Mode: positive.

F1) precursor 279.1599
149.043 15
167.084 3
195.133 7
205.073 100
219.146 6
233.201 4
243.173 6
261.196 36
The ion is C16H23O4+. This scan alone may not settle the call. Much of the strong signal is not assigned to this ion. tR 3.6 min.

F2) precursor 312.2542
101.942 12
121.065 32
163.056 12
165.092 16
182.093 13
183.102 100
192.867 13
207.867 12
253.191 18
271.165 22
Ion formula probably C18H34NO3+. This scan alone may not settle the call. tR 3.7 min.
Peak assignments: 121.065: C8H9O+; 165.092: C10H13O2+; 183.102: C10H15O3+

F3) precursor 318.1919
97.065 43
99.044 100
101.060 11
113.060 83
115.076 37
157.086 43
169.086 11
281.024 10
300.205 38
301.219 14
Ion C15H28NO6+, likely [M+NH4]+ of C15H24O6; structure open. tR 3.7 min.
Peak assignments: 97.065: C6H9O+; 99.044: C5H7O2+; 101.060: C5H9O2+; 113.060: C6H9O2+; 115.076: C6H11O2+; 157.086: C8H13O3+; 169.086: C9H13O3+

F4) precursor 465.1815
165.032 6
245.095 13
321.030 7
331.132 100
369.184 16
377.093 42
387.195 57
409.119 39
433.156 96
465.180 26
Mass differences fit CH4O to 433.156, C4H8 to 409.119. Ranked ion formulas (unconfirmed): C27H30O5P+ (98% of fragment height). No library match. tR 3.7 min.

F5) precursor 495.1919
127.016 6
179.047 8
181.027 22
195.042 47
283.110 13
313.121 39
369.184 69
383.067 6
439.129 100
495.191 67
Mass differences fit C4H8 to 439.129. Ranked ion formulas (unconfirmed): C21H37O9P2+ (100% of fragment height). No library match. tR 3.8 min.

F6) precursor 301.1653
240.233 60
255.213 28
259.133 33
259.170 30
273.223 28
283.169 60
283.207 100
Ion formula probably C15H25O6+. Another ion of the same compound would help confirm this. tR 3.8 min.

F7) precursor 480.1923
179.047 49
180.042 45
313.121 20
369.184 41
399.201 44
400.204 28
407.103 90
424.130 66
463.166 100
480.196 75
Mass differences fit NH3 to 463.166, C4H8 to 424.130. Ranked ion formulas (unconfirmed): C29H26N3O4+ (86% of fragment height); C24H31N3NaO4S+ (92% of fragment height); C20H36NO8P2+ (92% of fragment height). If C29H26N3O4+: assigned ions: 463.166 C29H23N2O4+, 424.130 C25H18N3O4+, 407.103 C25H15N2O4+, 369.184 C26H25O2+. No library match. tR 3.8 min.

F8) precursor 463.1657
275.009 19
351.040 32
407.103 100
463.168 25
Mass differences fit C4H8 to 407.103. Ranked ion formulas (unconfirmed): C21H27N4O6S+ (100% of fragment height). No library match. tR 3.8 min.

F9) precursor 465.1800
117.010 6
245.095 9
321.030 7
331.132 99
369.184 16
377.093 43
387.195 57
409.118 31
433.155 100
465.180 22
Mass differences fit CH4O to 433.155, C4H8 to 409.118. No formula scored well. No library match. tR 3.9 min.

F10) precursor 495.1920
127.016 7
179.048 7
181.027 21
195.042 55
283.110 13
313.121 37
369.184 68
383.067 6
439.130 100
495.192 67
Mass differences fit C4H8 to 439.130. Ranked ion formulas (unconfirmed): C21H37O9P2+ (100% of fragment height). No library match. tR 3.9 min.

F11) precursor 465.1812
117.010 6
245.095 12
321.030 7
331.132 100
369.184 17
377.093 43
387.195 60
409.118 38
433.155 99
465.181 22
Mass differences fit CH4O to 433.155, C4H8 to 409.118. No formula scored well. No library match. tR 4.0 min.

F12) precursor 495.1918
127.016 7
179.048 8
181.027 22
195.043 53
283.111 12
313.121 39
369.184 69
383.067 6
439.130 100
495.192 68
Mass differences fit C4H8 to 439.130. Ranked ion formulas (unconfirmed): C21H37O9P2+ (100% of fragment height). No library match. tR 4.1 min.

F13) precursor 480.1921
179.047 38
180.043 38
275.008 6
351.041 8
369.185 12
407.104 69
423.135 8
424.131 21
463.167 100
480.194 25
Mass differences fit NH3 to 463.167, C4H8 to 424.131. Ranked ion formulas (unconfirmed): C29H26N3O4+ (87% of fragment height). If C29H26N3O4+: peaks explained: 463.167 C29H23N2O4+, 424.131 C25H18N3O4+, 423.135 C26H19N2O4+, 407.104 C25H15N2O4+, 369.185 C26H25O2+. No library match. tR 4.1 min.

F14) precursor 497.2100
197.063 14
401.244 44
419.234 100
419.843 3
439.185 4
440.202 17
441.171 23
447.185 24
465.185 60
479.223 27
Mass differences fit CH4O to 465.185. Ranked ion formulas (unconfirmed): C27H33N2O5S+ (86% of fragment height). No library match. tR 4.1 min.

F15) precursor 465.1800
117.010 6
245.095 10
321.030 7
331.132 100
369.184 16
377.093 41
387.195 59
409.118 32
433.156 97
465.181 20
Mass differences fit CH4O to 433.156, C4H8 to 409.118. Ranked ion formulas (unconfirmed): C20H35O8P2+ (100% of fragment height). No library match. tR 4.2 min.

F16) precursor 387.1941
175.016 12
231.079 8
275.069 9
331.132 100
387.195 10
Mass differences fit C4H8 to 331.132. Ranked ion formulas (unconfirmed): C19H32O6P+ (100% of fragment height). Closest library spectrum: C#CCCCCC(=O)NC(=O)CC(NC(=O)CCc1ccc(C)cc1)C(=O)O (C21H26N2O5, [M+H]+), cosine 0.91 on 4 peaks; too weak to name it. tR 4.2 min.

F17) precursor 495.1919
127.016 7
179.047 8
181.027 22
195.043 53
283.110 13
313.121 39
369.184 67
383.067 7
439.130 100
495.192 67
Mass differences fit C4H8 to 439.130. Ranked ion formulas (unconfirmed): C21H37O9P2+ (100% of fragment height). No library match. tR 4.2 min.

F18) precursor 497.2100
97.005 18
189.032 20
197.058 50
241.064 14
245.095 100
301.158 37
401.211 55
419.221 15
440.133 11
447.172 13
Ion formula probably C21H39O9P2+. tR 4.2 min.
Peak assignments: 97.005: CH6O3P+; 189.032: C7H10O4P+; 197.058: C6H14O5P+; 301.158: C15H26O4P+; 401.211: C20H34O6P+ loss of CH5O3P; 447.172: C20H33O7P2+ loss of CH6O2

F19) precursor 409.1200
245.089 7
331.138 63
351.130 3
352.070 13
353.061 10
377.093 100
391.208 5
Likely metal adduct ion. This scan alone may not settle the call. tR 4.3 min.

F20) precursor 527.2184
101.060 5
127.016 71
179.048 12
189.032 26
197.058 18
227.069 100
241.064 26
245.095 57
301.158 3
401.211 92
Ion C22H41O10P2+, likely [M+H]+ of C22H40O10P2; structure open. tR 4.3 min.
Structure candidates for C22H40O10P2 [M+H]+, most likely first: 0.14 COP(=O)(OC)OCC(CO)(CO)COP(=O)(OC)Oc1ccc(C(C)(C)C)cc1C(C)(C)C (in silico); 0.86 none of these
Peak assignments: 101.060: C5H9O2+; 127.016: C2H8O4P+; 179.048: C6H12O4P+; 189.032: C7H10O4P+; 197.058: C6H14O5P+; 401.211: C20H34O6P+

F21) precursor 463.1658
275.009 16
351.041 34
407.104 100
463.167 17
Mass differences fit C4H8 to 407.104. Ranked ion formulas (unconfirmed): C21H27N4O6S+ (100% of fragment height). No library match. tR 4.3 min.

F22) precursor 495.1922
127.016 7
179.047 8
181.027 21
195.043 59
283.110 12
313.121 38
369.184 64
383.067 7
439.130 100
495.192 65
Mass differences fit C4H8 to 439.130. Ranked ion formulas (unconfirmed): C21H37O9P2+ (100% of fragment height). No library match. tR 4.4 min.

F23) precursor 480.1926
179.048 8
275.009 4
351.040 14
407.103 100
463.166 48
Mass differences fit NH3 to 463.166. Ranked ion formulas (unconfirmed): C29H26N3O4+ (73% of fragment height). If C29H26N3O4+: assigned ions: 463.166 C29H23N2O4+, 407.103 C25H15N2O4+. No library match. tR 4.4 min.

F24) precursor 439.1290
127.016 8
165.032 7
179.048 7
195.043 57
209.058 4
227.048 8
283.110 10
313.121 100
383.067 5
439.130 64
Ranked ion formulas (unconfirmed): C24H24O6P+ (100% of fragment height). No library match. tR 4.5 min.

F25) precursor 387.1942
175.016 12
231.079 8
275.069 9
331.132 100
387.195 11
Mass differences fit C4H8 to 331.132. Ranked ion formulas (unconfirmed): C19H32O6P+ (100% of fragment height). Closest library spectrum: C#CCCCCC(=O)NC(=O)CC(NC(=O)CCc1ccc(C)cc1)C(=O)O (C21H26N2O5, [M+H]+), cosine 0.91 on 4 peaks; too weak to name it. tR 4.5 min.

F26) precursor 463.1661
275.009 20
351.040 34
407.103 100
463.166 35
Mass differences fit C4H8 to 407.103. Ranked ion formulas (unconfirmed): C21H27N4O6S+ (100% of fragment height). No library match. tR 4.5 min.

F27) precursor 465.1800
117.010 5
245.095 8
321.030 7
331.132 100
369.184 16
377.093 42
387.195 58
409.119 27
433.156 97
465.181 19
Mass differences fit CH4O to 433.156, C4H8 to 409.119. No formula scored well. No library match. tR 4.5 min.

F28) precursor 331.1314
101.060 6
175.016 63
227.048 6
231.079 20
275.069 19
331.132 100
Ion formula probably C15H24O6P+. tR 4.5 min.
Structure candidates for C15H23O6P [M+H]+, most likely first: 0.15 CCCCOP(=O)(OCC1(CO)COC1)Oc1ccccc1 (in silico); 0.85 none of these
Peak assignments: 101.060: C5H9O2+; 175.016: C6H8O4P+; 227.048: C10H12O4P+; 231.079: C10H16O4P+; 275.069: C11H16O6P+ loss of C4H8; 331.132: precursor

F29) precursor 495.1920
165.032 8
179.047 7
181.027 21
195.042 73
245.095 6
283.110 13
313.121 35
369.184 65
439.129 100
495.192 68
Mass differences fit C4H8 to 439.129. Ranked ion formulas (unconfirmed): C21H37O9P2+ (100% of fragment height). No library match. tR 4.6 min.

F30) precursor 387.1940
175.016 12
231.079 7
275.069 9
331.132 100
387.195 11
Mass differences fit C4H8 to 331.132. Ranked ion formulas (unconfirmed): C19H32O6P+ (100% of fragment height). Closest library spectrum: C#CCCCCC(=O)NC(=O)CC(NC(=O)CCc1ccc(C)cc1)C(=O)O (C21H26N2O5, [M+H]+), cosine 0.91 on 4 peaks; too weak to name it. tR 4.7 min.

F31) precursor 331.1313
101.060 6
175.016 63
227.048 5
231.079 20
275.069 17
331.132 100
Ion formula probably C15H24O6P+. tR 4.7 min.
Structure candidates for C15H23O6P [M+H]+, most likely first: 0.15 CCCCOP(=O)(OCC1(CO)COC1)Oc1ccccc1 (in silico); 0.85 none of these
Peak assignments: 101.060: C5H9O2+; 175.016: C6H8O4P+; 227.048: C10H12O4P+; 231.079: C10H16O4P+; 275.069: C11H16O6P+ loss of C4H8; 331.132: precursor

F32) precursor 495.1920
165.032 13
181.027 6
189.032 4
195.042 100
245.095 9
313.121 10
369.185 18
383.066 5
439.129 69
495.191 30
Mass differences fit C4H8 to 439.129. Ranked ion formulas (unconfirmed): C21H37O9P2+ (100% of fragment height). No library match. tR 4.7 min.

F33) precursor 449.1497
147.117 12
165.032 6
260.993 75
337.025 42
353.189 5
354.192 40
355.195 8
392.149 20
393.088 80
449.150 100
Mass differences fit C4H8 to 393.088. By mass alone: 147.117 C11H15+. No formula scored well. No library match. tR 4.8 min.

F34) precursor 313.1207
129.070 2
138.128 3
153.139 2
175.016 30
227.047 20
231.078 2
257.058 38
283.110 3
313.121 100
Mass differences fit C4H8 to 257.058. By mass alone: 153.139 C9H17N2+, 138.128 C9H16N+, 129.070 C10H9+. No formula scored well. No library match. tR 4.8 min.

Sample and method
Species: Homo sapiens
Acquired on: LTQ Velos ETD
Method: LC-MS/MS lipidomics, positive mode
Clinical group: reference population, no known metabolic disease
Material: cerebrospinal fluid
Project: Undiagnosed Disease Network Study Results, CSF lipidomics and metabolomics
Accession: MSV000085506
